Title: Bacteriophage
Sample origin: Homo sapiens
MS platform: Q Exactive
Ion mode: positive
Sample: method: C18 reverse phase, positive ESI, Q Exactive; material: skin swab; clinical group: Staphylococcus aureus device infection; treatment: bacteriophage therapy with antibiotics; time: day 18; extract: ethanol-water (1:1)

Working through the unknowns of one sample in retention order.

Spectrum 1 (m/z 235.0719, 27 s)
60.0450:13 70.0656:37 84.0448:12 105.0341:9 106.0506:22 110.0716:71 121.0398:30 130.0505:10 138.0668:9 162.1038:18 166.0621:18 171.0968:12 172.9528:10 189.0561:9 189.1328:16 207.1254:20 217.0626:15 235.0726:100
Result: Tentative composition C11H11N2O4+. Another ion of the same compound would help confirm this.

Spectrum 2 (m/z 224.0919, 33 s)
87.0444:9[C4H7O2+] 120.0812:9[C8H10N+] 121.0843:9 122.0604:7[C7H8NO+] 124.0393:10[C6H6NO2+] 132.0811:29[C9H10N+ (loss of C2H4O4)] 134.0606:6[C8H8NO+ (loss of C3H6O3)] 136.0760:7[C8H10NO+ (loss of C3H4O3)] 138.0550:16[C7H8NO2+ (loss of C4H6O2)] 140.0543:8 178.0501:8[C9H8NO3+ (loss of C2H6O)] 178.0865:73[C10H12NO2+ (loss of CH2O2)] 188.0710:7[C11H10NO2+ (loss of 2 H2O)] 196.0975:8[C10H14NO3+ (loss of CO)] 201.0439:7 206.0806:35 206.1182:16 224.0921:100[precursor]
Result: Ion C11H14NO4+, likely [M+H]+ of C11H13NO4; structure open.
Candidates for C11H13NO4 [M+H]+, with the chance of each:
- 2-[[carboxy(phenyl)methyl]amino]propanoic acid, CC(NC(C(=O)O)c1ccccc1)C(=O)O (0.13)
- none of these (0.87)

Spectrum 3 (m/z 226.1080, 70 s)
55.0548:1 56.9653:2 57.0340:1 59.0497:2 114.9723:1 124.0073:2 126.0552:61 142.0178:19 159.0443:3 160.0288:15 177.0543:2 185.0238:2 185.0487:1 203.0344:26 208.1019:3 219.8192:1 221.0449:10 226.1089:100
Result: Tentative composition C11H16NO4+. This spectrum alone may not be enough to confirm it.

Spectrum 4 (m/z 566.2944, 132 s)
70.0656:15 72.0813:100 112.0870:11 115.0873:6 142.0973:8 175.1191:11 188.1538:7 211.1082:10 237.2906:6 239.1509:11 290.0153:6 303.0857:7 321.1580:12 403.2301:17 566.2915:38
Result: Small ions: 142.0973 C6H12N3O+, 115.0873 C5H11N2O+, 112.0870 C5H10N3+, 72.0813 C4H10N+, 70.0656 C4H8N+. Often a marker: 70.0656 (proline immonium); isomers are possible.

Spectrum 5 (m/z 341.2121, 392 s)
69.0703:4[C5H9+] 81.0702:3[C6H9+] 91.9797:3 95.0860:3[C7H11+] 109.1012:4[C8H13+] 144.9071:3 173.0959:3[C12H13O+] 199.1550:4 204.1142:3[C13H16O2+•] 207.1008:4 219.1021:24[C13H15O3+] 230.8078:3 261.1493:12[C16H21O3+ (loss of C6H8)] 267.2449:3 285.1494:4[C18H21O3+ (loss of C4H8)] 341.2121:100[precursor]
Result: [M+H-H2O]+ of C22H30O4; a weak lead is Cannabidiolic acid, C=C(C)C1CCC(C)=CC1c1c(O)cc(CCCCC)c(C(=O)O)c1O or something close to it. Class: Benzene and substituted derivatives.
Candidates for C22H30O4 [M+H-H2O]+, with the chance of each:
- Cannabidiolic acid, C=C(C)C1CCC(C)=CC1c1c(O)cc(CCCCC)c(C(=O)O)c1O (0.37)
- delta(9)-Tetrahydrocannabinolic acid, CCCCCc1cc2c(c(O)c1C(=O)O)C1C=C(C)CCC1C(C)(C)O2 (0.22)
- Cannabichromenic acid, CCCCCc1cc2c(c(O)c1C(=O)O)C=CC(C)(CCC=C(C)C)O2 (0.18)
- CCCCCc1cc(O)c2c(c1C(=O)O)OC(C)(CCC=C(C)C)C=C2 (0.09)
- Thca-b, CCCCCc1cc(O)c2c(c1C(=O)O)OC(C)(C)C1CCC(C)=CC21 (0.04)
- none of these (0.10)

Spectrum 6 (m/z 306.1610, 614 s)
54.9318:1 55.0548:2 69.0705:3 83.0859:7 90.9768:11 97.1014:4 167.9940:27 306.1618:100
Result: Small ions: 97.1014 C7H13+, 83.0859 C6H11+, 69.0705 C5H9+, 55.0548 C4H7+.
